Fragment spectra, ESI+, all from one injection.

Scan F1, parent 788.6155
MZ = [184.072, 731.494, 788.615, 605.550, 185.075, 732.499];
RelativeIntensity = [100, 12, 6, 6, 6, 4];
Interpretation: C44H87NO8P+; most likely C44H86NO8P as [M+H]+. No structure assigned. Class: Glycerophospholipids. (p = 0.93). tR 673 s.
Fragment ions: 184.072 C5H15NO4P+; 605.550 C39H73O4+; 788.615 precursor

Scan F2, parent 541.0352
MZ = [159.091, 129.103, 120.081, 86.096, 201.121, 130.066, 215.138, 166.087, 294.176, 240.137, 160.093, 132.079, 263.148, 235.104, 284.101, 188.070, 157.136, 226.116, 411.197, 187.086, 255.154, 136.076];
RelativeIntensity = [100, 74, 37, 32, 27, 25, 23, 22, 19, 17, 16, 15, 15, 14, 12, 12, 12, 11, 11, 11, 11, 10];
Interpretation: Small ions: 159.091 C10H11N2+, 120.081 C8H10N+, 86.096 C5H12N+. Commonly read as 159.091 (tryptophan immonium), 120.081 (phenylalanine immonium), 86.096 (leucine or isoleucine immonium), though other structures fit. tR 271 s.

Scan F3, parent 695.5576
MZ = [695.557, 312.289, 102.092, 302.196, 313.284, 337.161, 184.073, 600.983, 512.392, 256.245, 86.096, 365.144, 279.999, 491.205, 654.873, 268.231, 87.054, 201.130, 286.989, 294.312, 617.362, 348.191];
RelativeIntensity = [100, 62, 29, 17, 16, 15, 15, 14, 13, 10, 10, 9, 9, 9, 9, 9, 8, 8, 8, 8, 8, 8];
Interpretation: Small ions: 102.092 C5H12NO+. tR 411 s.

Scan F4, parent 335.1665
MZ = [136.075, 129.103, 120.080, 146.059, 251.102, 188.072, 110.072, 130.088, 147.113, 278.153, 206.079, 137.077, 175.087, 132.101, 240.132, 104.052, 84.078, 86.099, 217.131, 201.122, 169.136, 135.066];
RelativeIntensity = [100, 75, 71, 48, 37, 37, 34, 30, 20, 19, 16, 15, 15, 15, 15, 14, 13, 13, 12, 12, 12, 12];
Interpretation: Small ions: 135.066 C6H7N4+. tR 191 s.

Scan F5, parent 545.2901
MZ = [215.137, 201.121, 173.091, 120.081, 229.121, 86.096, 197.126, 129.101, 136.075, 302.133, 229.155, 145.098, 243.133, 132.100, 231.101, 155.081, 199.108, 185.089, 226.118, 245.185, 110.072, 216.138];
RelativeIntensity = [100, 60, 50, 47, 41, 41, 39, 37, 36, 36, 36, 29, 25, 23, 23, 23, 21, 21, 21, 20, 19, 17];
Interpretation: Tentative composition C23H41N6O9+. The call may need more than this one scan. (p = 0.53). tR 186 s.
Fragment ions: 86.096 C5H12N+; 110.072 C5H8N3+; 120.081 C8H10N+; 136.075 C8H10NO+; 155.081 C7H11N2O2+; 173.091 C7H13N2O3+; 197.126 C8H15N5O+•; 199.108 C9H15N2O3+; 226.118 C10H16N3O3+; 229.121 C13H15N3O+•; 229.155 C11H21N2O3+; 231.101 C14H15O3+; 243.133 C11H19N2O4+; 245.185 C12H25N2O3+; 302.133 C12H20N3O6+

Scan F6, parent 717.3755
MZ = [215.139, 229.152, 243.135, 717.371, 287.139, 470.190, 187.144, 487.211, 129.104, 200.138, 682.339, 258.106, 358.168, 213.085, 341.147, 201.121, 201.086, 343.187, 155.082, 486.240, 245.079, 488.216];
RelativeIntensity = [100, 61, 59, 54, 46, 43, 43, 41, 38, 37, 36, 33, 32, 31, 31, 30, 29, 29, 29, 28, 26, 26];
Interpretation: Neutral losses: H2O + NH3 to 682.339. tR 193 s.

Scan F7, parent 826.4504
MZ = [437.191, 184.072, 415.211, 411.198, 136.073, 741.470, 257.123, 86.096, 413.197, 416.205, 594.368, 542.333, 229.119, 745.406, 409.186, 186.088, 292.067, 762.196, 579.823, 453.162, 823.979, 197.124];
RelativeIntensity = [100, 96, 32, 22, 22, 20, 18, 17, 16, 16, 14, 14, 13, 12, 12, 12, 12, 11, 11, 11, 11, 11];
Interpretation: Small ions: 86.096 C5H12N+. tR 367 s.

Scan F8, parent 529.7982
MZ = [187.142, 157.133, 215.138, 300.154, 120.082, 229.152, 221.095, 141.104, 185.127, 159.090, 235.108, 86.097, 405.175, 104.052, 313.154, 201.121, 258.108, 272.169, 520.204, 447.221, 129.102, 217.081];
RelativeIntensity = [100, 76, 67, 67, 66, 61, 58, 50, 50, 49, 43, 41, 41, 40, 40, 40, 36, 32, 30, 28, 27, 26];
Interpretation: Small ions: 157.133 C8H17N2O+, 129.102 C6H13N2O+. tR 233 s.

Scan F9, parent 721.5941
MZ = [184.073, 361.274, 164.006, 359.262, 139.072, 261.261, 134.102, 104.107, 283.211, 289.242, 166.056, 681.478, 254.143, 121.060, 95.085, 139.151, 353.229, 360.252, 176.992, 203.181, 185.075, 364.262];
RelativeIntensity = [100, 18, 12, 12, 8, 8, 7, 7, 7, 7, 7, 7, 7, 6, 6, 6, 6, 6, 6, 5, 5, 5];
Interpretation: A weak lead: PC O-32:0, C40H82NO7P, [M+H]+. What was isolated is the M+1 isotope of that ion. (p = 0.65). tR 713 s.

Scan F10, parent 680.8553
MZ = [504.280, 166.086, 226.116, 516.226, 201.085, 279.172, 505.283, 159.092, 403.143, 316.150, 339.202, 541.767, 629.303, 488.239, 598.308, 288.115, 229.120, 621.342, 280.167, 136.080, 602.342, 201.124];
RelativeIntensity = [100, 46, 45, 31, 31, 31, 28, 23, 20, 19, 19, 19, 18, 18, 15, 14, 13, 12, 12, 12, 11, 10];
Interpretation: Small ions: 166.086 C9H12NO2+. tR 284 s.

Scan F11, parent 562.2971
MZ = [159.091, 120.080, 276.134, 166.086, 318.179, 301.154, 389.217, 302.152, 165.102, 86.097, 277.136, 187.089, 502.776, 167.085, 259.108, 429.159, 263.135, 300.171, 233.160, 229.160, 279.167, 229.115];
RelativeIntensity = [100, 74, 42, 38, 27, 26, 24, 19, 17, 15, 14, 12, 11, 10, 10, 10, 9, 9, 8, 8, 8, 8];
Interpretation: Small ions: 165.102 C9H13N2O+, 159.091 C10H11N2+, 120.080 C8H10N+. Commonly read as 159.091 (tryptophan immonium), 120.080 (phenylalanine immonium), though other structures fit. tR 276 s.

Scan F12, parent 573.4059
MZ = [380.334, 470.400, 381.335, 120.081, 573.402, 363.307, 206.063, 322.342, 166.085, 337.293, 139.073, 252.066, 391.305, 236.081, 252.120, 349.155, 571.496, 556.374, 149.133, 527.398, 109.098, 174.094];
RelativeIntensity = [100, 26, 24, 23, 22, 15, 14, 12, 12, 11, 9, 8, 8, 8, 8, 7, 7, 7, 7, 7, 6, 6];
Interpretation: Small ions: 120.081 C8H10N+. Commonly read as 120.081 (phenylalanine immonium), though other structures fit. tR 653 s.

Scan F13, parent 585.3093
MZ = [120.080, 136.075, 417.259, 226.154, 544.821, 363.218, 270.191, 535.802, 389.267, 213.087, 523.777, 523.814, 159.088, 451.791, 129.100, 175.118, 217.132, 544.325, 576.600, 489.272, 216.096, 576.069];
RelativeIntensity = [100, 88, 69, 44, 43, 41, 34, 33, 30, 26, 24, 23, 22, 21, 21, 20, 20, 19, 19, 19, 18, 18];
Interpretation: Small ions: 136.075 C8H10NO+, 120.080 C8H10N+. Commonly read as 136.075 (tyrosine immonium), 120.080 (phenylalanine immonium), though other structures fit. tR 324 s.

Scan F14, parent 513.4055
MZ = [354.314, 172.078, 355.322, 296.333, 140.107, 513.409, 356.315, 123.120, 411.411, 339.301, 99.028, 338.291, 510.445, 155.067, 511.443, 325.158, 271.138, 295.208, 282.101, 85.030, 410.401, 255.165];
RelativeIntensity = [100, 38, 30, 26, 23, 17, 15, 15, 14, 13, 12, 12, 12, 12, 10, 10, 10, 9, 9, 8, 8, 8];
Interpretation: Small ions: 140.107 C8H14NO+. tR 654 s.

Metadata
Sample origin: Homo sapiens
Acquired on: maXis
Study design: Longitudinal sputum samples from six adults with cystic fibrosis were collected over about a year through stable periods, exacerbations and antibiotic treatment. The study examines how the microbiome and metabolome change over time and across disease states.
Extract: ethyl acetate and methanol
Material: sputum
Method: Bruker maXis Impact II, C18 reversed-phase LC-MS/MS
Clinical group: cystic fibrosis
Dataset: Longitudinal CF Sputum Samples
